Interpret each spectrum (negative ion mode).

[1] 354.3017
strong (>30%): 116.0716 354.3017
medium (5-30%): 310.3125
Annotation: Tentatively N-Palmitoyl valine, CCCCCCCCCCCCCCCC(=O)NC(C(=O)O)C(C)C or a related isomer (C21H41NO3, [M-H]-). Estimated probability 0.64. CE 27.5.
Assigned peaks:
- m/z 354.3017 C21H40NO3- (precursor)
- m/z 310.3125 C20H40NO- (loss of CO2)
- m/z 116.0716 C5H10NO2-
Chance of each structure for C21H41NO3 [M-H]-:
- N-Palmitoyl valine, CCCCCCCCCCCCCCCC(=O)NC(C(=O)O)C(C)C: 64%
- 2-(hexadecanoylamino)pentanoic acid, CCCCCCCCCCCCCCCC(=O)NC(CCC)C(=O)O: 6%
- something else: 30%

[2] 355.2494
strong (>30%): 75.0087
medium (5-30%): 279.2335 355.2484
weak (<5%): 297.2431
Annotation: C20H35O5-; most likely C20H36O5 as [M-H]-. No structure assigned. Estimated probability 0.78. CE 27.5.
Assigned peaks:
- m/z 355.2484 C20H35O5- (precursor)
- m/z 279.2335 C18H31O2- (loss of C2H4O3)
- m/z 75.0087 C2H3O3-

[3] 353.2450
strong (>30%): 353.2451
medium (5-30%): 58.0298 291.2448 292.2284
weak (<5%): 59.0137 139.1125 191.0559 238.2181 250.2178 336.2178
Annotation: A weak lead: FA 14:1 amide of glutamine, C19H34N2O4, [M-H]-. Estimated probability 0.63. CE 27.5.
Assigned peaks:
- m/z 353.2451 C19H33N2O4- (precursor)
- m/z 336.2178 C19H30NO4- (loss of NH3)
- m/z 292.2284 C18H30NO2- (loss of CH3NO2)
- m/z 291.2448 C18H31N2O- (loss of CH2O3)
- m/z 250.2178 C16H28NO-
- m/z 238.2181 C15H28NO-
- m/z 139.1125 C9H15O-
- m/z 59.0137 C2H3O2-
- m/z 58.0298 C2H4NO-

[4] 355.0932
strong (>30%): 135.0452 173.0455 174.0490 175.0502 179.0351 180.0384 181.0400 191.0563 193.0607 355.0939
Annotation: Unknown. CE 27.5.

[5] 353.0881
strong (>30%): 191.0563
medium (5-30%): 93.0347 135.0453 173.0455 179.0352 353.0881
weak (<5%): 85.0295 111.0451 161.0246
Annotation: [M-H]- of C16H18O9, probably Chlorogenic Acid, O=C(C=Cc1ccc(O)c(O)c1)OC1CC(O)(C(=O)O)CC(O)C1O. Likely class: Organooxygen compounds. Estimated probability 0.88. CE 27.5.
Assigned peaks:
- m/z 353.0881 C16H17O9- (precursor)
- m/z 191.0563 C7H11O6- quinate
- m/z 179.0352 C9H7O4- caffeate
- m/z 173.0455 C7H9O5- (piece *C1CC(O)(C(=O)O)CC(O)C1O)
- m/z 135.0453 C8H7O2- (piece *C=Cc1ccc(O)c(O)c1)
- m/z 93.0347 C6H5O-
Chance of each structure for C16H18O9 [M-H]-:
- Chlorogenic Acid, O=C(C=Cc1ccc(O)c(O)c1)OC1CC(O)(C(=O)O)CC(O)C1O: 88%
- something else: 12%

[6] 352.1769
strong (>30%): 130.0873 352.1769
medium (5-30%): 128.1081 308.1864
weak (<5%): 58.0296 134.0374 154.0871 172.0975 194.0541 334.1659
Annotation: Tentatively CCC(C)C(NC(=O)CC1CCC(=O)C1CC=CCC(=O)O)C(=O)O or a related isomer (C18H27NO6, [M-H]-). Estimated probability 0.51. CE 27.5.
Assigned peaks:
- m/z 352.1769 C18H26NO6- (precursor)
- m/z 334.1659 C18H24NO5- (loss of H2O)
- m/z 308.1864 C17H26NO4- (loss of CO2)
- m/z 130.0873 C6H12NO2-
- m/z 128.1081 C7H14NO-
Chance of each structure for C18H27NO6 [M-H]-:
- CCC(C)C(NC(=O)CC1CCC(=O)C1CC=CCC(=O)O)C(=O)O: 37%
- something else: 63%

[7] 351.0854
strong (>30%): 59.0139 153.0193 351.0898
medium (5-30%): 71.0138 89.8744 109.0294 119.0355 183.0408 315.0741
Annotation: Fragments with one fitting formula: 109.0294 C6H5O2-, 71.0138 C3H3O2-, 59.0139 C2H3O2-. CE 27.5.

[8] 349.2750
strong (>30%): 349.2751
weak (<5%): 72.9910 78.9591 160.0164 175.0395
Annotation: Tentative composition C22H37O3-. CE 27.5.

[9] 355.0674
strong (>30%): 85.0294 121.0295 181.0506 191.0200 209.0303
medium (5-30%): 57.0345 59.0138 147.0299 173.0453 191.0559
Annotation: [M-H]- of C15H16O10; probably Coumaroyl + C6H9O8, O=C(C=Cc1ccc(O)cc1)OC(C(=O)O)C(O)C(O)C(O)C(=O)O or a near isomer. Estimated probability 0.75. CE 27.5.
Assigned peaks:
- m/z 209.0303 C6H9O8-
- m/z 191.0559 C7H11O6-
- m/z 191.0200 C6H7O7-
- m/z 181.0506 C9H9O4-
- m/z 173.0453 C7H9O5-
- m/z 147.0299 C5H7O5-
- m/z 121.0295 C7H5O2-
- m/z 85.0294 C4H5O2-
- m/z 59.0138 C2H3O2-
- m/z 57.0345 C3H5O-
Chance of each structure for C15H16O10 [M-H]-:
- Coumaroyl + C6H9O8, O=C(C=Cc1ccc(O)cc1)OC(C(=O)O)C(O)C(O)C(O)C(=O)O: 13%
- something else: 87%

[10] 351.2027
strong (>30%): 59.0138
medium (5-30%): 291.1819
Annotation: [M+CH3COO]- of C14H28O6; probably Octyl beta-D-glucopyranoside, CCCCCCCCOC1OC(CO)C(O)C(O)C1O or a near isomer. Estimated probability 0.71. CE 27.5.
Assigned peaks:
- m/z 291.1819 C14H27O6- (loss of C2H4O2)
- m/z 59.0138 C2H3O2-
Chance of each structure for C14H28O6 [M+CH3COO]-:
- Octyl beta-D-glucopyranoside, CCCCCCCCOC1OC(CO)C(O)C(O)C1O: 30%
- CCCCCC(CC)OC1OC(CO)C(O)C(O)C1O: 3%
- something else: 67%

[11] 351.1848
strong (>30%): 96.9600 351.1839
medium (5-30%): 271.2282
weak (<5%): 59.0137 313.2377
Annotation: C16H31O6S-; most likely C16H32O6S as [M-H]-. No structure assigned. Estimated probability 0.85. CE 27.5.
Assigned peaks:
- m/z 351.1839 C16H31O6S- (precursor)
- m/z 271.2282 C16H31O3- (loss of SO3)
- m/z 96.9600 HO4S-
- m/z 59.0137 C2H3O2-

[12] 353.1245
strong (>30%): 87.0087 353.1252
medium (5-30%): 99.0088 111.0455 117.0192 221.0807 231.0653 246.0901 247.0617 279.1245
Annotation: C17H21O8-; most likely C17H22O8 as [M-H]-. No structure assigned. Estimated probability 0.73. CE 27.5.
Assigned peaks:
- m/z 353.1252 C17H21O8- (precursor)
- m/z 279.1245 C15H19O5- (loss of C2H2O3)
- m/z 247.0617 C13H11O5-
- m/z 246.0901 C14H14O4-•
- m/z 117.0192 C4H5O4-
- m/z 111.0455 C6H7O2-
- m/z 99.0088 C4H3O3-
- m/z 87.0087 C3H3O3-

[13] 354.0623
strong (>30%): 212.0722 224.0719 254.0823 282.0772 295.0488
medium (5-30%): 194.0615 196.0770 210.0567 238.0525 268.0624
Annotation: Neutral losses: C3H2O3 to 268.0624. Tentative formulas, best first: C18H12NO7- (score 0.83, explains 94%). If right, neutral C18H13NO7, [M-H]-. Under C18H12NO7-: peaks explained: 282.0772 C16H12NO4-, 268.0624 C15H10NO4-, 254.0823 C15H12NO3-, 224.0719 C14H10NO2-, 210.0567 C13H8NO2-, 194.0615 C13H8NO-. CE 27.5.

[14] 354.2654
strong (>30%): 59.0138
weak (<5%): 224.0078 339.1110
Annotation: C20H36NO4-; most likely C20H37NO4 as [M-H]-. No structure assigned. Estimated probability 0.76. CE 27.5.
Assigned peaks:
- m/z 59.0138 C2H3O2-

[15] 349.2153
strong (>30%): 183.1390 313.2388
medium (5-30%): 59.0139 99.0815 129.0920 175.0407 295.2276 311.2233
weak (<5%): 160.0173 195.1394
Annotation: A weak lead: FA 18:1;O2, C18H34O4, [M+Cl]-. Estimated probability 0.63. CE 27.5.
Assigned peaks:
- m/z 313.2388 C18H33O4- (loss of HCl)
- m/z 295.2276 C18H31O3- (loss of H3ClO)
- m/z 183.1390 C11H19O2-
- m/z 129.0920 C7H13O2-
- m/z 99.0815 C6H11O-
- m/z 59.0139 C2H3O2-

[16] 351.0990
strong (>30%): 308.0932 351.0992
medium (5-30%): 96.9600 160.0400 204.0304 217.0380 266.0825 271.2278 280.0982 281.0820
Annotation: Tentative composition C19H15N2O5-. Estimated probability 0.69. CE 27.5.
Assigned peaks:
- m/z 351.0992 C19H15N2O5- (precursor)
- m/z 308.0932 C18H14NO4- (loss of HNCO)
- m/z 281.0820 C17H13O4- (loss of C2H2N2O)
- m/z 280.0982 C17H14NO3- (loss of C2HNO2)
- m/z 266.0825 C16H12NO3- (loss of C3H3NO2)
- m/z 204.0304 C10H6NO4-
- m/z 160.0400 C9H6NO2-

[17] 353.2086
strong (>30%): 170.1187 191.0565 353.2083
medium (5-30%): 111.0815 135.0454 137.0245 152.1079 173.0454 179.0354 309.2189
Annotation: Tentative composition C18H29N2O5-. Estimated probability 0.58. CE 27.5.
Assigned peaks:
- m/z 353.2083 C18H29N2O5- (precursor)
- m/z 309.2189 C17H29N2O3- (loss of CO2)
- m/z 179.0354 C9H7O4-
- m/z 173.0454 C7H9O5-
- m/z 170.1187 C9H16NO2-
- m/z 152.1079 C9H14NO-
- m/z 137.0245 C7H5O3-
- m/z 135.0454 C8H7O2-
- m/z 111.0815 C7H11O-

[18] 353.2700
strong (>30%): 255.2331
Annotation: C21H37O4-; most likely C21H38O4 as [M-H]-. No structure assigned. Estimated probability 0.85. CE 27.5.
Assigned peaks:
- m/z 255.2331 C16H31O2- (loss of C5H6O2)

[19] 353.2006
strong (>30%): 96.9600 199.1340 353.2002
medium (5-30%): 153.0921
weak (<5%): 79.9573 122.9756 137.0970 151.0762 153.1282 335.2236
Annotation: Tentative formulas, best first: C16H33O6S- (score 0.88, explains 87%). If right, neutral C16H34O6S, [M-H]-. Under C16H33O6S-: assigned ions: 199.1340 C11H19O3-, 153.0921 C9H13O2-, 151.0762 C9H11O2-, 137.0970 C9H13O-, 122.9756 C2H3O4S-, 96.9600 HO4S-. CE 27.5.

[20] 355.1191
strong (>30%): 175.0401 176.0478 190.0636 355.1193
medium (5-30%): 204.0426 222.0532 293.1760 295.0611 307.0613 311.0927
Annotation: Tentatively Balanophonin, COc1cc(C2Oc3c(OC)cc(C=CC=O)cc3C2CO)ccc1O or a related isomer (C20H20O6, [M-H]-). Estimated probability 0.50. CE 27.5.
Assigned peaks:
- m/z 355.1193 C20H19O6- (precursor)
- m/z 311.0927 C18H15O5- (loss of C2H4O)
- m/z 307.0613 C18H11O5- (loss of C2H8O)
- m/z 295.0611 C17H11O5- (loss of C3H8O)
- m/z 222.0532 C11H10O5-•
- m/z 204.0426 C11H8O4-•
- m/z 190.0636 C11H10O3-•
- m/z 176.0478 C10H8O3-•
- m/z 175.0401 C10H7O3-
Chance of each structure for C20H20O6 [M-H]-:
- Balanophonin, COc1cc(C2Oc3c(OC)cc(C=CC=O)cc3C2CO)ccc1O: 19%
- Melianoninol, COc1ccc2c(c1)C(CO)C(c1cc(O)c(C=CC=O)cc1OC)O2: 7%
- COc1cc(O)cc(C2Oc3c(OC)cc(C=CC=O)cc3C2CO)c1: 4%
- COc1cc(C2Oc3c(OC)ccc(C=CC=O)c3C2CO)ccc1O: 4%
- something else: 66%

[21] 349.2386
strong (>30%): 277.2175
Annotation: C21H33O4-; most likely C21H34O4 as [M-H]-. No structure assigned. Estimated probability 0.90. CE 27.5.
Assigned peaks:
- m/z 277.2175 C18H29O2- (loss of C3H4O2)

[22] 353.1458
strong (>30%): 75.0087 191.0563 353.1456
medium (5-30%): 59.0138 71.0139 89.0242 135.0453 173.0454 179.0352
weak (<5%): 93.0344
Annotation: Tentative composition C14H25O10-. Estimated probability 0.67. CE 27.5.
Assigned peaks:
- m/z 353.1456 C14H25O10- (precursor)
- m/z 191.0563 C7H11O6-
- m/z 179.0352 C9H7O4-
- m/z 173.0454 C7H9O5-
- m/z 135.0453 C8H7O2-
- m/z 89.0242 C3H5O3-
- m/z 75.0087 C2H3O3-
- m/z 71.0139 C3H3O2-
- m/z 59.0138 C2H3O2-

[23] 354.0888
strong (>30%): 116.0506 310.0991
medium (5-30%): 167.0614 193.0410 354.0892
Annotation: C21H12N3O3-; most likely C21H13N3O3 as [M-H]-. No structure assigned. Estimated probability 0.90. CE 27.5.
Assigned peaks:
- m/z 354.0892 C21H12N3O3- (precursor)
- m/z 310.0991 C20H12N3O- (loss of CO2)
- m/z 167.0614 C11H7N2-
Chance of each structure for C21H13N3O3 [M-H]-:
- Pityriacitrin B, O=C(O)c1cc2c([nH]c3ccccc32)c(C(=O)c2c[nH]c3ccccc23)n1: 46%
- O=C(O)c1cc2c([nH]c3ccccc32)c(=O)c(-c2c[nH]c3ccccc23)n1: 23%
- N#CC(=Cc1ccc(-c2ccccc2C(=O)O)o1)c1nc2ccccc2[nH]1: 6%
- something else: 25%

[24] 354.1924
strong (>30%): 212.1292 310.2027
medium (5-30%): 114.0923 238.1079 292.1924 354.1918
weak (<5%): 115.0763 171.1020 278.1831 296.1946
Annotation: C18H28NO6-; most likely C18H29NO6 as [M-H]-. No structure assigned. Estimated probability 0.86. CE 27.5.
Assigned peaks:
- m/z 354.1918 C18H28NO6- (precursor)
- m/z 310.2027 C17H28NO4- (loss of CO2)
- m/z 292.1924 C17H26NO3- (loss of CH2O3)
- m/z 238.1079 C12H16NO4-
- m/z 212.1292 C11H18NO3-
- m/z 171.1020 C9H15O3-
- m/z 115.0763 C6H11O2-
- m/z 114.0923 C6H12NO-

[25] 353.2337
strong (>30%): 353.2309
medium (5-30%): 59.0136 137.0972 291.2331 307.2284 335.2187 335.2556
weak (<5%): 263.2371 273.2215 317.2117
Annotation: Neutral losses: 2 H2O to 317.2117, CH2O2 to 307.2284. Fragments with one fitting formula: 137.0972 C9H13O-, 59.0136 C2H3O2-. CE 27.5.

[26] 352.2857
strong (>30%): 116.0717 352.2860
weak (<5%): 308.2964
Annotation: C21H38NO3-; most likely C21H39NO3 as [M-H]-. No structure assigned. Likely class: Carboxylic acids and derivatives. Estimated probability 0.89. CE 27.5.
Assigned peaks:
- m/z 352.2860 C21H38NO3- (precursor)
- m/z 308.2964 C20H38NO- (loss of CO2)
- m/z 116.0717 C5H10NO2-

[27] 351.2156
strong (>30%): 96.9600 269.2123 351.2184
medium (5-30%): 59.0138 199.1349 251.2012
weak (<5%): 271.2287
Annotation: Tentative composition C20H31O5-. Estimated probability 0.71. CE 27.5.
Assigned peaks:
- m/z 351.2184 C20H31O5- (precursor)
- m/z 269.2123 C16H29O3- (loss of C4H2O2)
- m/z 251.2012 C16H27O2-
- m/z 199.1349 C11H19O3-
- m/z 59.0138 C2H3O2-

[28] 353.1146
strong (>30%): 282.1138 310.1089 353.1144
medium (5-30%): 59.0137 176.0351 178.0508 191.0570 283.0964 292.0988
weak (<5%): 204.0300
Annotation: C19H17N2O5-; most likely C19H18N2O5 as [M-H]-. No structure assigned. Estimated probability 0.76. CE 27.5.
Assigned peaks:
- m/z 353.1144 C19H17N2O5- (precursor)
- m/z 310.1089 C18H16NO4- (loss of HNCO)
- m/z 292.0988 C18H14NO3- (loss of CH3NO2)
- m/z 282.1138 C17H16NO3- (loss of C2HNO2)
- m/z 204.0300 C10H6NO4-
- m/z 178.0508 C9H8NO3-
- m/z 176.0351 C9H6NO3-
- m/z 59.0137 C2H3O2-

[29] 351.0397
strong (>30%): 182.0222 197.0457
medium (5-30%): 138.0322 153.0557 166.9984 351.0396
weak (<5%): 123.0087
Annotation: Tentative formulas, best first: C12H15O10S- (score 0.60, explains 100%). If right, neutral C12H16O10S, [M-H]-. Under C12H15O10S-: main product ions: 197.0457 C9H9O5-, 153.0557 C8H9O3-. CE 27.5.

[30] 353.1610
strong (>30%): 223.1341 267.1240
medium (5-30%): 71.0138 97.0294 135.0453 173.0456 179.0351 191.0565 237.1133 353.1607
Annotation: Tentative composition C18H25O7-. Estimated probability 0.81. CE 27.5.
Assigned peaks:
- m/z 353.1607 C18H25O7- (precursor)
- m/z 267.1240 C14H19O5- (loss of C4H6O2)
- m/z 237.1133 C13H17O4-
- m/z 223.1341 C13H19O3-
- m/z 191.0565 C7H11O6-
- m/z 179.0351 C9H7O4-
- m/z 173.0456 C7H9O5-
- m/z 135.0453 C8H7O2-
- m/z 97.0294 C5H5O2-
- m/z 71.0138 C3H3O2-

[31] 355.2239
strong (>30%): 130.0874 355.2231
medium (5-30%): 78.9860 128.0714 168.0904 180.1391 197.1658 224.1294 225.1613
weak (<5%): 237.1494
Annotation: C18H31N2O5-; most likely C18H32N2O5 as [M-H]-. No structure assigned. Likely class: Carboxylic acids and derivatives. Estimated probability 0.78. CE 27.5.
Assigned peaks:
- m/z 355.2231 C18H31N2O5- (precursor)
- m/z 237.1494 C14H21O3-
- m/z 225.1613 C12H21N2O2-
- m/z 224.1294 C12H18NO3-
- m/z 197.1658 C11H21N2O-
- m/z 180.1391 C11H18NO-
- m/z 168.0904 C8H12N2O2-•
- m/z 130.0874 C6H12NO2-
- m/z 128.0714 C6H10NO2-

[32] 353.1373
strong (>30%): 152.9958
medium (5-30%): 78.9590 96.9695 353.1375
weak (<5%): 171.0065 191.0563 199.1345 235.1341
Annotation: Tentatively [(2R)-2-butanoyloxy-3-phosphonooxypropyl] heptanoate, CCCCCCC(=O)OCC(COP(=O)(O)O)OC(=O)CCC or a related isomer (C14H27O8P, [M-H]-). Estimated probability 0.51. CE 27.5.
Assigned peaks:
- m/z 353.1375 C14H26O8P- (precursor)
- m/z 199.1345 C11H19O3-
- m/z 152.9958 C3H6O5P-
- m/z 96.9695 H2O4P-
- m/z 78.9590 O3P-

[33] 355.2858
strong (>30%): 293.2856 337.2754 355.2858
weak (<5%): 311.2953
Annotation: Tentatively Japanic acid, O=C(O)CCCCCCCCCCCCCCCCCCCC(=O)O or a related isomer (C21H40O4, [M-H]-). Estimated probability 0.51. CE 27.5.
Assigned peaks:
- m/z 355.2858 C21H39O4- (precursor)
- m/z 337.2754 C21H37O3- (loss of H2O)
- m/z 293.2856 C20H37O- (loss of CH2O3)
Chance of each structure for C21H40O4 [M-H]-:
- Japanic acid, O=C(O)CCCCCCCCCCCCCCCCCCCC(=O)O: 39%
- something else: 61%

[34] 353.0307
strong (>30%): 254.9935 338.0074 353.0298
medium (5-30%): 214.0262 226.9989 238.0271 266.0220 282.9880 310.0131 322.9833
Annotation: No annotation. CE 27.5.

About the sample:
Organism listed for the study: Coptis chinensis
Acquired on: Q Exactive
Dataset: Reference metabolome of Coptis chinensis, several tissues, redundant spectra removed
